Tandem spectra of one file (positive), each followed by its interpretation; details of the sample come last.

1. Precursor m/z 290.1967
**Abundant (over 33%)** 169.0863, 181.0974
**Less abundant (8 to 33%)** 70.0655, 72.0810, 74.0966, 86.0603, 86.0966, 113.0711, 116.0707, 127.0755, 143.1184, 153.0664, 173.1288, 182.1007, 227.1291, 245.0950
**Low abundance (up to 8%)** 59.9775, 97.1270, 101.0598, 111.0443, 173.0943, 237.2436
Best ion formula, uncertain: C14H28NO5+. The call may need more than this one scan. Much of the strong signal is not assigned to this ion. Retention 0.6 min.

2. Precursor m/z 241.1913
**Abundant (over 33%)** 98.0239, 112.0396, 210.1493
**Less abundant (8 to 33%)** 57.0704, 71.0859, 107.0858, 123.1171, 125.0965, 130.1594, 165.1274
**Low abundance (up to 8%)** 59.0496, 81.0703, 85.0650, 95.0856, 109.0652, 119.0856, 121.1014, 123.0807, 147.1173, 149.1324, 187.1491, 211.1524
Best ion formula, uncertain: C13H25N2O2+. Retention 4.4 min.

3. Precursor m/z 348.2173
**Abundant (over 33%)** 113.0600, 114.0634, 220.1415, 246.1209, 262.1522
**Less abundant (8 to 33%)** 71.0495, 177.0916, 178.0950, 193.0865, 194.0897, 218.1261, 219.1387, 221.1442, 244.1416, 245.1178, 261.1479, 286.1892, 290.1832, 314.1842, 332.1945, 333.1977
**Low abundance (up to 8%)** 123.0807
C20H30NO4+; most likely C20H26O4 as [M+NH4]+. No structure assigned. Much of the strong signal is not assigned to this ion. Retention 5.4 min.

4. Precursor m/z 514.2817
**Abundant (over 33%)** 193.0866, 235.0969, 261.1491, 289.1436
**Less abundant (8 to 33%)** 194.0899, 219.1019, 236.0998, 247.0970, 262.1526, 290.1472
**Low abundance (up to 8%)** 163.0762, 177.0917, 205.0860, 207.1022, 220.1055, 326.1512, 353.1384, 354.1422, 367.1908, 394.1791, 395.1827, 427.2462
Best ion formula, uncertain: C29H40NO7+. Retention 5.7 min.

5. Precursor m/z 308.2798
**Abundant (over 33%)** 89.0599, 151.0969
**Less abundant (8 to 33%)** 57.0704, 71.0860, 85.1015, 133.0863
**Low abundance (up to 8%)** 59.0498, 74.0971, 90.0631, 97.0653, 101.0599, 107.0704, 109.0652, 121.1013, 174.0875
[M+NH4]+ of C16H34O4; a weak lead is 2-[2-(2-decoxyethoxy)ethoxy]ethanol, CCCCCCCCCCOCCOCCOCCO or something close to it. Class: Organooxygen compounds. Retention 5.7 min.
Candidates for C16H34O4 [M+NH4]+, with the chance of each: 0.39 2-[2-(2-decoxyethoxy)ethoxy]ethanol, CCCCCCCCCCOCCOCCOCCO | 0.18 2-[2-(2-decan-2-yloxyethoxy)ethoxy]ethanol, CCCCCCCCC(C)OCCOCCOCCO | 0.43 not listed

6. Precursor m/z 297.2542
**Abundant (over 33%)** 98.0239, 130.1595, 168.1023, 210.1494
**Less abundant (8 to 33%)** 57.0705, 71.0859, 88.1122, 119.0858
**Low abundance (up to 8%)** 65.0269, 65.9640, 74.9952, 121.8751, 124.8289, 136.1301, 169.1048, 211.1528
Formula candidates: C17H33N2O2+, score 0.82. Low-mass fragments fit 130.1595 C8H20N+, 119.0858 C9H11+, 98.0239 C4H4NO2+, 88.1122 C5H14N+, 71.0859 C5H11+, 57.0705 C4H9+. Retention 5.9 min.

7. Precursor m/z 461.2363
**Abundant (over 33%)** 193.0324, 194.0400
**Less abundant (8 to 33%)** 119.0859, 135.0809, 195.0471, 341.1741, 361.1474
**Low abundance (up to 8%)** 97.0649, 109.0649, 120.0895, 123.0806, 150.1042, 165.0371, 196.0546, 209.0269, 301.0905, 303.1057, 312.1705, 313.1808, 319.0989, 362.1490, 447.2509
Formula candidates: C26H37O5S+, score 0.29. Low-mass fragments fit 135.0809 C9H11O+, 119.0859 C9H11+, 109.0649 C7H9O+, 97.0649 C6H9O+. Retention 6.6 min.

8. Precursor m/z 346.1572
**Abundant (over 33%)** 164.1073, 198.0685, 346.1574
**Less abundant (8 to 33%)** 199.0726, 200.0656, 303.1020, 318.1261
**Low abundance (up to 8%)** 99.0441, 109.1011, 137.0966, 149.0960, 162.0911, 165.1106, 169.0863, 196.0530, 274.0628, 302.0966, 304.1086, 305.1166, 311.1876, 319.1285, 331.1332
C20H25ClNO2+; most likely C20H24ClNO2 as [M+H]+. No structure assigned. Retention 6.8 min.
Candidates for C20H24ClNO2 [M+H]+, with the chance of each: 0.11 CC1=CC(=O)C(C(C)C)=CC1=Nc1cc(C(C)C)c(O)c(Cl)c1C (in silico) | 0.89 not listed

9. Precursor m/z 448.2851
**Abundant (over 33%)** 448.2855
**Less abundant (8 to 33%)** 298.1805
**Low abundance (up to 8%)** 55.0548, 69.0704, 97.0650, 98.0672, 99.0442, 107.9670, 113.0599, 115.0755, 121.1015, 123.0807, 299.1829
Low-mass fragments fit 121.1015 C9H13+, 115.0755 C6H11O2+, 113.0599 C6H9O2+, 99.0442 C5H7O2+, 97.0650 C6H9O+, 69.0704 C5H9+, 55.0548 C4H7+. Retention 7.3 min.

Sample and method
Organism or sample type: Homo sapiens
Mass spectrometer: Q Exactive
Preparation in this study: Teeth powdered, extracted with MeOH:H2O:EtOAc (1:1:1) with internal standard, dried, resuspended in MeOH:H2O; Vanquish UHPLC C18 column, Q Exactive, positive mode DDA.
Material: tooth crown (enamel and dentin)
Method: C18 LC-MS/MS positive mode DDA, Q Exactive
Treatment: peroxymonosulfate bleaching
Project: phase 3 300 human teeth samples
